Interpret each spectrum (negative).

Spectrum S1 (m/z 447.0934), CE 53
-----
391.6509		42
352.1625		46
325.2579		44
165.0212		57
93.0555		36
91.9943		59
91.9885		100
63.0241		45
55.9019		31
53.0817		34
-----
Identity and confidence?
The ion is C21H19O11-. A better scan would help confirm this. Some main peaks are unassigned, so the spectrum may be mixed. Observed at 6.7 min.

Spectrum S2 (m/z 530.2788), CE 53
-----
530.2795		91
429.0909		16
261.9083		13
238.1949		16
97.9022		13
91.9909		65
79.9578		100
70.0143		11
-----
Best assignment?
Ion C26H44NO8S-, likely [M-H]- of C26H45NO8S; structure open. Class: Steroids and steroid derivatives. A better scan would help confirm this. Observed at 6.7 min.

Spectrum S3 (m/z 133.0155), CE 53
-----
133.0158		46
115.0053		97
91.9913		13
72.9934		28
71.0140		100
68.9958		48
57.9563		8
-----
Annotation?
Ion formula probably C5HN4O-. A better scan would help confirm this. Observed at 6.8 min.

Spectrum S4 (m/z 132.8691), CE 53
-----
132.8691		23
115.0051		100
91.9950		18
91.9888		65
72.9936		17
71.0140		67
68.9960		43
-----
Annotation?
No confident formula. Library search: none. The spectrum may be mixed. Observed at 6.8 min.

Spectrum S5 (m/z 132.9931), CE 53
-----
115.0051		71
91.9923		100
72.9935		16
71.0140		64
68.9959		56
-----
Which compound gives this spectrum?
Fragments with one fitting formula: 71.0140 C3H3O2-. No confident formula. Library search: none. The spectrum may be mixed. Observed at 6.9 min.

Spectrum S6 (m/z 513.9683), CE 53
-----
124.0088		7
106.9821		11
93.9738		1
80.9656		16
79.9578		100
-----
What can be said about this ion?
Reads as inorganic or metal-containing ion. The spectrum may be mixed. Observed at 6.9 min.

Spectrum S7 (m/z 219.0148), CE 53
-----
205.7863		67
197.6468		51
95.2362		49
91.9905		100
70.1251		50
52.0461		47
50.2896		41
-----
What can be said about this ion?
Ion formula probably C7H7O8-. Another ion of the same compound would help confirm this. Some main peaks are unassigned, so the spectrum may be mixed. Observed at 6.9 min.

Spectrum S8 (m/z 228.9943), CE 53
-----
182.9897		5 (C3HF6O2- (CH2O2 lost))
112.9871		26
91.9951		1
91.9890		2
68.9959		100 (CF3-)
-----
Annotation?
Ion formula probably C4H3F6O4-. Observed at 6.9 min.

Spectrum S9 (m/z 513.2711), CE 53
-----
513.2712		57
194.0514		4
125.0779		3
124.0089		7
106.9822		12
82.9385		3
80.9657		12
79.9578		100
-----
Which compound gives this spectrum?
Ion formula probably C26H42NO7S-. What was isolated is the M+1 isotope of that ion. Observed at 6.9 min.

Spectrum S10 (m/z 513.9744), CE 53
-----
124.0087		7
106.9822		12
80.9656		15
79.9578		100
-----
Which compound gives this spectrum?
Reads as inorganic or metal-containing ion. The spectrum may be mixed. Observed at 7.0 min.

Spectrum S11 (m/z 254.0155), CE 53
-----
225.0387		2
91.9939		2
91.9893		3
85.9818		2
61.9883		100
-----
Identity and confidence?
Tentative formulas, best first: C7H12NO5S2- 0.10. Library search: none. Observed at 7.0 min.

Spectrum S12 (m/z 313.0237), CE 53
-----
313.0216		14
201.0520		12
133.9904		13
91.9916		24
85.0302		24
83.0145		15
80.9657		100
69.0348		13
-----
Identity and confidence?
Fragments with one fitting formula: 69.0348 C4H5O-. Tentative formulas, best first: C9H13O10S- 0.11. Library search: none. Observed at 7.0 min.

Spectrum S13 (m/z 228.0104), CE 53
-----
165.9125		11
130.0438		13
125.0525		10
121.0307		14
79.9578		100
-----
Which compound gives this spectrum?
Reads as multiply charged ion. Another ion of the same compound would help confirm this. Observed at 7.0 min.

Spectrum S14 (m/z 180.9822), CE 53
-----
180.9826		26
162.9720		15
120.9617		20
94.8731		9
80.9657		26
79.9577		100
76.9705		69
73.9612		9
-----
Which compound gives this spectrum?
Reads as inorganic or metal-containing ion. Observed at 7.0 min.

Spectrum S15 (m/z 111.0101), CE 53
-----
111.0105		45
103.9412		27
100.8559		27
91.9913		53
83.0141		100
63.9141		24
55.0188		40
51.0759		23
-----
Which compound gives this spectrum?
Fragments with one fitting formula: 83.0141 C4H3O2-, 55.0188 C3H3O-. No confident formula. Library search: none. Observed at 7.1 min.

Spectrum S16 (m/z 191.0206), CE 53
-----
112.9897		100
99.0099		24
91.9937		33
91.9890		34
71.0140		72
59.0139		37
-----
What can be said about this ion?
Fragments with one fitting formula: 71.0140 C3H3O2-, 59.0139 C2H3O2-. No confident formula. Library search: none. Observed at 7.1 min.

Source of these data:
Acquired on: Thermo Q Exactive Orbitrap
Preparation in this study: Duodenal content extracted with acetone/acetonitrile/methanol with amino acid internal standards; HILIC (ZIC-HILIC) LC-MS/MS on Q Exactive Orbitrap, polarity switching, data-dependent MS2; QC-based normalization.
Run type: pooled QC
Sample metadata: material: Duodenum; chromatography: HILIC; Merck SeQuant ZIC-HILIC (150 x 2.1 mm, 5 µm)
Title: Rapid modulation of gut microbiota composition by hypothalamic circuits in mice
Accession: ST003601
